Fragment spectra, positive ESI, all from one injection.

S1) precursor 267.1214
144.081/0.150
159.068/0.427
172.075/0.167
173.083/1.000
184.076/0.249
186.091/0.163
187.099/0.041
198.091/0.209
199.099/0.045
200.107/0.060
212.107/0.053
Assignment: Probably not a sample metabolite as such: calcium adduct ion, CaC8H23N2O5+. Confidence 0.66. Eluted at 10.3 min.

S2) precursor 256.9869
103.018/0.112
104.049/0.138 C7H6N+
122.999/0.129 C7H4Cl+
133.052/0.330 C8H7NO+•
138.010/0.218 C7H5ClN+
144.080/0.177
150.010/0.325 C8H5ClN+
151.017/0.246 C8H6ClN+•
158.047/0.105 C9H6N2O+•
165.021/0.217 C8H6ClN2+ (loss of C2HClO2)
166.005/0.835 C8H5ClNO+ (loss of C2H2ClNO)
167.013/0.247 C8H6ClNO+•
168.002/0.159
168.020/0.105
173.083/1.000
174.087/0.146
175.005/0.211 C9H4ClN2+ (loss of CH3ClO2)
176.013/0.680 C9H5ClN2+•
177.020/0.454 C9H6ClN2+ (loss of CHClO2)
178.008/0.222
179.017/0.124
183.971/0.440 C8H4Cl2N+ (loss of C2H3NO2)
184.075/0.238
184.978/0.136
185.969/0.191
186.091/0.118
193.016/0.180 C9H6ClN2O+ (loss of CHClO)
194.024/0.176 C9H7ClN2O+•
196.016/0.305 C9H7ClNO2+ (loss of CClN)
198.091/0.169
205.016/0.172 C10H6ClN2O+ (loss of HClO)
210.982/0.250 C9H5Cl2N2+ (loss of CH2O2)
211.989/0.299 C9H6Cl2N2+•
212.979/0.177
213.987/0.154
256.988/0.143 precursor
Assignment: C10H7Cl2N2O2+; most likely C10H6Cl2N2O2 as [M+H]+. No structure assigned. Confidence 0.72. Eluted at 10.3 min.

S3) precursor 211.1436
70.065/0.195 C4H8N+
72.044/0.038 C3H6NO+
74.930/0.048
86.096/0.193 C5H12N+
98.060/0.185 C5H8NO+
114.033/0.044
114.091/0.046 C6H12NO+ (loss of C5H7NO)
138.127/0.070 C9H16N+ (loss of C2H3NO2)
140.036/0.037
147.994/0.045
150.011/0.061
154.073/0.159 C7H10N2O2+•
156.959/0.048
176.013/0.170
177.019/0.076
183.148/0.061 C10H19N2O+ (loss of CO)
183.971/0.128
184.979/0.073
185.968/0.040
211.143/1.000 precursor
Assignment: [M+H]+ of C11H18N2O2; probably Cyclo(proline-leucine), CC(C)CC1NC(=O)C2CCCN2C1=O or a near isomer. Likely class: Carboxylic acids and derivatives. Confidence 0.82. Eluted at 10.4 min.
Possible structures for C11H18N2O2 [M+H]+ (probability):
  0.34 Cyclo(proline-leucine), CC(C)CC1NC(=O)C2CCCN2C1=O
  0.66 other

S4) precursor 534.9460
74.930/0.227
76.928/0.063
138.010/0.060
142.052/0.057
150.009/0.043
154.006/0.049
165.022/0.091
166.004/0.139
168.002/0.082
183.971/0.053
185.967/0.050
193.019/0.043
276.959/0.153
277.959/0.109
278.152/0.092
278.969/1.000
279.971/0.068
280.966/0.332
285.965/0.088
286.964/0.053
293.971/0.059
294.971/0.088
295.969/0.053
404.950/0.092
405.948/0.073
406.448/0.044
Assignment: Reads as inorganic or metal-containing ion. Confidence 0.80. Eluted at 10.4 min.

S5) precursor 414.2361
119.085/0.517 C9H11+
120.088/0.023
135.080/0.025 C9H11O+
329.172/0.052 C18H26NaO4+ (loss of C3H7N3)
396.226/0.197 C21H31N3NaO3+ (loss of H2O)
397.229/0.042
414.236/1.000 precursor
Assignment: C21H33N3NaO4+; most likely C21H33N3O4 as [M+Na]+. No structure assigned. Likely class: Benzene and substituted derivatives. This ion alone may not settle the call. Confidence 0.82. Eluted at 10.8 min.

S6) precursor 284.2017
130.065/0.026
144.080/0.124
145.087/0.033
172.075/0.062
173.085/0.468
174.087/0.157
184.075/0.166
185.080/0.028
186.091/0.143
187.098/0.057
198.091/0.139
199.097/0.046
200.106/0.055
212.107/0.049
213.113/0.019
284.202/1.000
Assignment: Small ions: 144.080 C10H10N+, 130.065 C9H8N+. Formula: undetermined. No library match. Eluted at 11.0 min.

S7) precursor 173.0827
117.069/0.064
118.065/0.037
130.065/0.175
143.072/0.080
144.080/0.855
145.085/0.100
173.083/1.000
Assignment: Small ions: 144.080 C10H10N+, 130.065 C9H8N+, 117.069 C9H9+. Formula: undetermined. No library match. Eluted at 11.0 min.

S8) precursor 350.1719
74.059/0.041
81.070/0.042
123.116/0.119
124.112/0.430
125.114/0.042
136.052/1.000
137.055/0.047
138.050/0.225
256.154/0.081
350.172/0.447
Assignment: Small ions: 124.112 C8H14N+, 123.116 C9H15+. Formula: undetermined. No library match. Eluted at 11.5 min.

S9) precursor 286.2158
144.080/0.027 C10H10N+
173.083/0.253 C11H11NO+•
174.088/0.045
186.091/0.075 C12H12NO+ (*CCc1[nH]c2ccccc2c(=O)c1C)
187.097/0.027
200.107/0.012 C13H14NO+ (*CCCc1[nH]c2ccccc2c(=O)c1C)
284.201/0.018
286.217/1.000 precursor
Assignment: [M+H]+ of C19H27NO, probably HMNQ, CCCCCCCCCc1[nH]c2ccccc2c(=O)c1C. Likely class: Quinolines and derivatives. Confidence 0.81. Eluted at 11.5 min.
Possible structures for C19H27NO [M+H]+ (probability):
  0.81 HMNQ, CCCCCCCCCc1[nH]c2ccccc2c(=O)c1C
  0.19 other

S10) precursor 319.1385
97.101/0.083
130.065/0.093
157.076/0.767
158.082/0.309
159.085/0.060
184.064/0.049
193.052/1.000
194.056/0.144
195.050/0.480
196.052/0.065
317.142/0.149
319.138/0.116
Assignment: Tentative composition C18H22ClN2O+. The selected precursor is its M+2 isotope peak. Confidence 0.64. Eluted at 11.5 min.

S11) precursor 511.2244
83.049/0.065 C5H7O+
91.054/0.223 C7H7+
101.059/0.042 C5H9O2+
119.085/1.000 C9H11+
120.089/0.055
175.016/0.092 C6H8O4P+
215.047/0.250 C9H12O4P+
393.146/0.175
511.223/0.647 precursor
Assignment: Tentative composition C29H36O6P+. Confidence 0.78. Eluted at 11.6 min.
Possible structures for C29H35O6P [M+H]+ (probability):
  0.10 CC(C)(c1ccccc1)c1ccc(OP2(=O)OCC(CO)(CO)CO2)c(C(C)(C)c2ccccc2)c1 (in silico)
  0.90 other

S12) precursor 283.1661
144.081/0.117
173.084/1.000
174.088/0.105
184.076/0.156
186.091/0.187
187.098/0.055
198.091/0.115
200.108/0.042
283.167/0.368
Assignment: Tentative composition C17H24NaO2+. This ion alone may not settle the call. Some main peaks are unassigned, so the spectrum may be mixed. Eluted at 11.9 min.

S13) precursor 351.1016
97.101/0.139 C7H13+
155.060/0.115 C10H7N2+
156.068/0.262 C10H8N2+•
164.026/0.379 C9H7ClN+
166.023/0.054
191.037/0.283 C10H8ClN2+
192.044/0.232
193.035/0.058
218.024/0.059
227.013/1.000 C10H9Cl2N2+
228.017/0.102
229.011/0.418
351.103/0.158 precursor
Assignment: Tentative composition C18H21Cl2N2O+. Confidence 0.62. Eluted at 12.1 min.

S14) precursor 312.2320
144.081/0.025 C10H10N+
173.083/0.356 C11H11NO+•
174.087/0.048
186.091/0.199 C12H12NO+
187.097/0.063
200.108/0.035 C13H14NO+
214.122/0.029 C14H16NO+ (loss of C7H14)
312.232/1.000 precursor
Assignment: [M+H]+ of C21H29NO; a weak lead is CCCCCCCCC=CCc1[nH]c2ccccc2c(=O)c1C or something close to it. Likely class: Quinolines and derivatives. Confidence 0.55. Eluted at 12.2 min.
Possible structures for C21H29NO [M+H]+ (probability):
  0.55 CCCCCCCCC=CCc1[nH]c2ccccc2c(=O)c1C
  0.04 CCCCCCCC=CCCc1cc(=O)c2ccccc2n1C (in silico)
  0.41 other

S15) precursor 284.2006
144.080/0.064 C10H10N+
172.076/0.031 C11H10NO+
173.083/0.627 C11H11NO+•
174.087/0.069
184.075/0.059 C12H10NO+
186.091/0.089 C12H12NO+ (loss of C7H14)
187.097/0.036
198.091/0.075 C13H12NO+ (loss of C6H14)
199.097/0.032
200.106/0.037 C13H14NO+ (loss of C6H12)
212.106/0.030 C14H14NO+ (loss of C5H12)
284.201/1.000 precursor
Assignment: [M+H]+ of C19H25NO; best candidate, uncertain: 3-methyl-2-[(E)-non-2-enyl]-1H-quinolin-4-one, CCCCCCC=CCc1[nH]c2ccccc2c(=O)c1C. Likely class: Quinolines and derivatives. Confidence 0.62. Eluted at 12.8 min.
Possible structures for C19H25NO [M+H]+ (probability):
  0.62 3-methyl-2-[(E)-non-2-enyl]-1H-quinolin-4-one, CCCCCCC=CCc1[nH]c2ccccc2c(=O)c1C
  0.06 2-methyl-3-[(Z)-non-2-enyl]-1H-quinolin-4-one, CCCCCCC=CCc1c(C)[nH]c2ccccc2c1=O
  0.32 other

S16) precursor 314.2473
144.081/0.010 C10H10N+
173.083/0.143 C11H11NO+•
174.087/0.022
186.091/0.048 C12H12NO+
187.097/0.017
200.107/0.008 C13H14NO+
314.248/1.000 precursor
Assignment: [M+H]+ of C21H31NO; a weak lead is 3-methyl-2-undecyl-1H-quinolin-4-one, CCCCCCCCCCCc1[nH]c2ccccc2c(=O)c1C or something close to it. Likely class: Quinolines and derivatives. Confidence 0.60. Eluted at 13.2 min.
Possible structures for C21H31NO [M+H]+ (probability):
  0.60 3-methyl-2-undecyl-1H-quinolin-4-one, CCCCCCCCCCCc1[nH]c2ccccc2c(=O)c1C
  0.12 1-methyl-2-undecylquinolin-4-one, CCCCCCCCCCCc1cc(=O)c2ccccc2n1C
  0.28 other

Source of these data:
Sample origin: Burkholderia
Mass spectrometer: impact
Preparation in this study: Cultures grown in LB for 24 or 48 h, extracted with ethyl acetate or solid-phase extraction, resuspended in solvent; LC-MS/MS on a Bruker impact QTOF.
This injection: extract: ethyl acetate; medium: LB; time: 24 h
Dataset: Burkholderia trimethoprim LB
Keywords: Burkholderia, Trimethoprim
